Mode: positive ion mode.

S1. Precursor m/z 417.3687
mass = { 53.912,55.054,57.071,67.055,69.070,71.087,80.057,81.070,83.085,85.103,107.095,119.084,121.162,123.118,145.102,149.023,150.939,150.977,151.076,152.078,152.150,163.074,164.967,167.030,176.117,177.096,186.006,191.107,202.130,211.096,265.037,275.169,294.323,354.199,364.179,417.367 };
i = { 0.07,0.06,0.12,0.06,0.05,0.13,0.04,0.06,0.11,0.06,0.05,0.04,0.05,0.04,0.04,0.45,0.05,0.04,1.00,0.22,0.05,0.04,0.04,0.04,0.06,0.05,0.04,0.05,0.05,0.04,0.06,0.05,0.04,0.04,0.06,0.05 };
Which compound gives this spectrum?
By mass alone: 81.070 C6H9+, 55.054 C4H7+. Observed at 24.9 min.

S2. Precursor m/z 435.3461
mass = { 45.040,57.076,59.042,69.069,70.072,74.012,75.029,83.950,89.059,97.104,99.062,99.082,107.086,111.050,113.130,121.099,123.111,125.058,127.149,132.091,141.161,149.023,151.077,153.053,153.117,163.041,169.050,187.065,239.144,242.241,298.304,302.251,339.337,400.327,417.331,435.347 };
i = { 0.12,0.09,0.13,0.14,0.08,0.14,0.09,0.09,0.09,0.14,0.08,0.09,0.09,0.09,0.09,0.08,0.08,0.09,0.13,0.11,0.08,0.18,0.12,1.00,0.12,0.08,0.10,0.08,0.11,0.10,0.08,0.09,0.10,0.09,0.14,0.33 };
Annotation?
Ion formula probably C27H47O4+. Much of the strong signal is not assigned to this ion. Observed at 24.9 min.

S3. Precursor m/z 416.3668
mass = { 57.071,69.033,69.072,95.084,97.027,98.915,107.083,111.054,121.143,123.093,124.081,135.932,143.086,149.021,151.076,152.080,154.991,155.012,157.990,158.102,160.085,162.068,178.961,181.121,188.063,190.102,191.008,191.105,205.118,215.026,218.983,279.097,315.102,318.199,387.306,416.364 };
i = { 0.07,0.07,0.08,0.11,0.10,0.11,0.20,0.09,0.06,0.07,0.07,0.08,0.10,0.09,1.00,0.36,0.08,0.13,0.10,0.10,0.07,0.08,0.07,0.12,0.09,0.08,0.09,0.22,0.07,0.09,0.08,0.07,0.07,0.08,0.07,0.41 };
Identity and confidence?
No confident match or formula. Observed at 25.0 min.

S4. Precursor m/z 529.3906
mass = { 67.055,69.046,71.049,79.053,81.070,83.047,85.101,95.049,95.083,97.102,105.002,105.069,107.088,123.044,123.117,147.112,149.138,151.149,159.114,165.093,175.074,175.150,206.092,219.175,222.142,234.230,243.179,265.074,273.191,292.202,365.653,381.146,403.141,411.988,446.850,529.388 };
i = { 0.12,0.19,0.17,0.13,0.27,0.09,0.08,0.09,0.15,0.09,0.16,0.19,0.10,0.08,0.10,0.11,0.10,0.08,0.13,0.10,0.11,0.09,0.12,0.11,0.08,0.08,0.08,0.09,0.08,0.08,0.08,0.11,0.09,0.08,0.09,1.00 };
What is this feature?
By mass alone: 123.117 C9H15+, 105.069 C8H9+, 97.102 C7H13+, 95.049 C6H7O+, 85.101 C6H13+, 81.070 C6H9+, 71.049 C4H7O+, 67.055 C5H7+. Observed at 25.0 min.

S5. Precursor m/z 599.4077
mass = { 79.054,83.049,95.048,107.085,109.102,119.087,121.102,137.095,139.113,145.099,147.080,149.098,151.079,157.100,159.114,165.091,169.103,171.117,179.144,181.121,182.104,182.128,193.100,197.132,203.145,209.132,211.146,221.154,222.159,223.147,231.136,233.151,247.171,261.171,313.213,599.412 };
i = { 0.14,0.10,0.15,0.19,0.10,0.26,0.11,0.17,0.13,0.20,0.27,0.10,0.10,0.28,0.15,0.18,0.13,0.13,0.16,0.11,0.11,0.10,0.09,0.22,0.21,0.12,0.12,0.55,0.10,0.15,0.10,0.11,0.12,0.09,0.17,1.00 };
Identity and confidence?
By mass alone: 171.117 C13H15+, 107.085 C8H11+, 83.049 C5H7O+, 79.054 C6H7+. Observed at 25.0 min.

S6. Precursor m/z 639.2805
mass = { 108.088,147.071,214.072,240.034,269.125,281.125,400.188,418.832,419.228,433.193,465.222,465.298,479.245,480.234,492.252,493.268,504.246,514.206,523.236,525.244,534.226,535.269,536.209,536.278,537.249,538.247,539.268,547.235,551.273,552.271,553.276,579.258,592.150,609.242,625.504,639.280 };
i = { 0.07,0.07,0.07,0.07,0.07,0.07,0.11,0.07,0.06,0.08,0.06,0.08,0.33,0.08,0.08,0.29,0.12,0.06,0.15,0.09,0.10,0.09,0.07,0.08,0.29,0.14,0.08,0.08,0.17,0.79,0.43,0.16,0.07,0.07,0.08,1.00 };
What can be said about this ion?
Ion formula probably C36H39N4O7+. This ion alone may not settle the call. Observed at 25.2 min.

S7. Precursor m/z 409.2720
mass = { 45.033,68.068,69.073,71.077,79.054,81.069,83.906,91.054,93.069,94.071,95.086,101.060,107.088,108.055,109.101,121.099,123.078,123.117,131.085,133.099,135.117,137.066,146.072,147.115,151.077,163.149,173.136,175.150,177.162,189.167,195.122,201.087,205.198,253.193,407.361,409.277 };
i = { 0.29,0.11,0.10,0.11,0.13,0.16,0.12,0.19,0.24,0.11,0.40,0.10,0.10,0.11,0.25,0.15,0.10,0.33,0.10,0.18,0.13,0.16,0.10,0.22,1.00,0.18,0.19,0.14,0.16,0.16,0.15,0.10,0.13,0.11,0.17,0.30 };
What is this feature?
Ion formula probably C27H37O3+. Observed at 25.3 min.

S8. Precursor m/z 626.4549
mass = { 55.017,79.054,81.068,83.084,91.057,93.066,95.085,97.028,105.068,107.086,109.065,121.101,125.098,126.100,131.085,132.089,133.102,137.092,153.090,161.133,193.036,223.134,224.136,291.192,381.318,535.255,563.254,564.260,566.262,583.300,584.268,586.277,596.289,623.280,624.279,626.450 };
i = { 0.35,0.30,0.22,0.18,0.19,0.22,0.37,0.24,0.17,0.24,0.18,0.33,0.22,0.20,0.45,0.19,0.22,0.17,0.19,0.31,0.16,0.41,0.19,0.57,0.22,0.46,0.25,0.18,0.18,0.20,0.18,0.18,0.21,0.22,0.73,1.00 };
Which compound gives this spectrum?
By mass alone: 131.085 C10H11+, 121.101 C9H13+, 109.065 C7H9O+, 107.086 C8H11+, 95.085 C7H11+, 79.054 C6H7+, 55.017 C3H3O+. Observed at 25.4 min.

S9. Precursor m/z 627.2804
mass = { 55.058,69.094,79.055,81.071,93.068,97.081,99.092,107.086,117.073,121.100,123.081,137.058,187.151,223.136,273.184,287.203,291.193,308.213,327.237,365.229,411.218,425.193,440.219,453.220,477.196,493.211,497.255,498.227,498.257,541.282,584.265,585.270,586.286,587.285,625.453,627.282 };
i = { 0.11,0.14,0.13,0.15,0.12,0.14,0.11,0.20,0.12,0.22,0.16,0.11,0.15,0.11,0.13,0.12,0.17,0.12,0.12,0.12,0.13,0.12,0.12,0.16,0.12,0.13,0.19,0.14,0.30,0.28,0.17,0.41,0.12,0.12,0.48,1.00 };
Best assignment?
Precursor loses C2H2O to 585.270, C3H2O3 to 541.282. By mass alone: 123.081 C8H11O+, 99.092 C5H11N2+. Observed at 25.5 min.

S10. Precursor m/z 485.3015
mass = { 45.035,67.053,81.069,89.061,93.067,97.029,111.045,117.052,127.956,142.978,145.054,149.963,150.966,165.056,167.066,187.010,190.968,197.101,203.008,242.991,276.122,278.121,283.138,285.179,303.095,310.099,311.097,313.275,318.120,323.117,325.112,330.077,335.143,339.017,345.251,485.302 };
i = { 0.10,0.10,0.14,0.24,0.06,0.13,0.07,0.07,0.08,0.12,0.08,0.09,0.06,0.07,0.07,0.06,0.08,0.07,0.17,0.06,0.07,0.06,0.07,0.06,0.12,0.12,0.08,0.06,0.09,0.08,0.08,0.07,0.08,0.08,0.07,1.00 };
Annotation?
By mass alone: 97.029 C5H5O2+, 81.069 C6H9+. Observed at 25.5 min.

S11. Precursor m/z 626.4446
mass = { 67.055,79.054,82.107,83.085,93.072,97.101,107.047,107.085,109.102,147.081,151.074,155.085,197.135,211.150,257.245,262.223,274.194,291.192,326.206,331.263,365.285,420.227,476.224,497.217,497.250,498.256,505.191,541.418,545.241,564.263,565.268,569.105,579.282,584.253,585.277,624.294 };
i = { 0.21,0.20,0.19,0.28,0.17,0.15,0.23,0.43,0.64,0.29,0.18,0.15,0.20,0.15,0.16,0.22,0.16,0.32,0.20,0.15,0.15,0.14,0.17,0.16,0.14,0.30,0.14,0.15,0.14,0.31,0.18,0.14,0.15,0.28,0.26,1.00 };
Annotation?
By mass alone: 155.085 C12H11+, 107.085 C8H11+, 97.101 C7H13+, 83.085 C6H11+, 79.054 C6H7+. Observed at 25.5 min.

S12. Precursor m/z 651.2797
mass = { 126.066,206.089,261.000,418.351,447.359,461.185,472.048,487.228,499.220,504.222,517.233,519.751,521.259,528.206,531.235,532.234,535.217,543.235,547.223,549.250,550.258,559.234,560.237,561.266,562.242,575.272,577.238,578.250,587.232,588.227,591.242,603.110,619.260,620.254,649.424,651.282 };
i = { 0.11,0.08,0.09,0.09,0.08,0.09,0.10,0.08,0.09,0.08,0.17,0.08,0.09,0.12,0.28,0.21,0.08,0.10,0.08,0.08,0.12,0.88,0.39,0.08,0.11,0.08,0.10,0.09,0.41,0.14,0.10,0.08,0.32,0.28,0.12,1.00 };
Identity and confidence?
Ion formula probably C37H39N4O7+. A better scan would help confirm this. Observed at 25.5 min.

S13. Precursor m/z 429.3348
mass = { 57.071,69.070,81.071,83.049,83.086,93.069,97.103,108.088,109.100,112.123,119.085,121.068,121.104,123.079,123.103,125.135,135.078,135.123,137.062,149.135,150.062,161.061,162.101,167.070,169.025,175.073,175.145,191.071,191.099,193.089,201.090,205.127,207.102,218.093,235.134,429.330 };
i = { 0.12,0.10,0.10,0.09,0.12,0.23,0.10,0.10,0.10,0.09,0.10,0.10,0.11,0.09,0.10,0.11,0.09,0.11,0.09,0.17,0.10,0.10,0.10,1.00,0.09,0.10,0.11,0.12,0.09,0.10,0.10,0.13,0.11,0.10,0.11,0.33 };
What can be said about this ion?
The ion is C28H45O3+. Observed at 25.6 min.

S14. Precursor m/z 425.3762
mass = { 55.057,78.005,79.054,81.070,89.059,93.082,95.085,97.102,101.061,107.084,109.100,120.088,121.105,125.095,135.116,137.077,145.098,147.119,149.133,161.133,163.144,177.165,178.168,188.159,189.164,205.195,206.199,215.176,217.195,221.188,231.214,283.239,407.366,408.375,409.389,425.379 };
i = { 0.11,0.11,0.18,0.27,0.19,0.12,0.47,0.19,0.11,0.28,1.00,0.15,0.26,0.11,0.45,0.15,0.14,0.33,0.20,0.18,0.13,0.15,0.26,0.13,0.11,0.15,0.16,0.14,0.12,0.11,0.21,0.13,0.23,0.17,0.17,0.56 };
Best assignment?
The ion is C30H49O+. Observed at 25.8 min.

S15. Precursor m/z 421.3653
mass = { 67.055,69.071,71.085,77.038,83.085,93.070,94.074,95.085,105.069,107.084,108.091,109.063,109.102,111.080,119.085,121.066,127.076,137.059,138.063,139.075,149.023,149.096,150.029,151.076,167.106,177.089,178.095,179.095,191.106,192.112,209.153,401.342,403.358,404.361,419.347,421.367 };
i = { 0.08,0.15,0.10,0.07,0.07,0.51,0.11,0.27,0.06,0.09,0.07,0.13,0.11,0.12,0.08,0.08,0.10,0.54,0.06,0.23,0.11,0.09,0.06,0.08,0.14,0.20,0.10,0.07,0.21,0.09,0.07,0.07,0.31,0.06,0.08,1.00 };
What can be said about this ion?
C27H49O3+; most likely C27H48O3 as [M+H]+. No structure assigned. Observed at 25.9 min.

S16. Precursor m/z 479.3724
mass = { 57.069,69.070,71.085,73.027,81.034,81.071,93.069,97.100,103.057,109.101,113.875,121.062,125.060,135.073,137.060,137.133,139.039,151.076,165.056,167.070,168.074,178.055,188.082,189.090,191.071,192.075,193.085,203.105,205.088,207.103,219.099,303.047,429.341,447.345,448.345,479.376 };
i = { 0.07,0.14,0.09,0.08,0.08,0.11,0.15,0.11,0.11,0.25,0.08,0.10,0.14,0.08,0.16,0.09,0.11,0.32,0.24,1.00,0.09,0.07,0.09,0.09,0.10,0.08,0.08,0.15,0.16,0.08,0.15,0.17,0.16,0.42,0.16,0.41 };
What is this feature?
By mass alone: 139.039 C7H7O3+, 125.060 C7H9O2+, 109.101 C8H13+, 97.100 C7H13+, 93.069 C7H9+, 81.034 C5H5O+, 71.085 C5H11+, 69.070 C5H9+. Observed at 25.9 min.

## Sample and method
Organism: Nepenthes x ventrata
Mass spectrometer: Bruker Daltonics maXis series
Extract: polar (methanol buffer)
Time: 72 h
Treatment: fed Drosophila melanogaster
Material: leaf blade
Method: concentrated injection, positive mode
Data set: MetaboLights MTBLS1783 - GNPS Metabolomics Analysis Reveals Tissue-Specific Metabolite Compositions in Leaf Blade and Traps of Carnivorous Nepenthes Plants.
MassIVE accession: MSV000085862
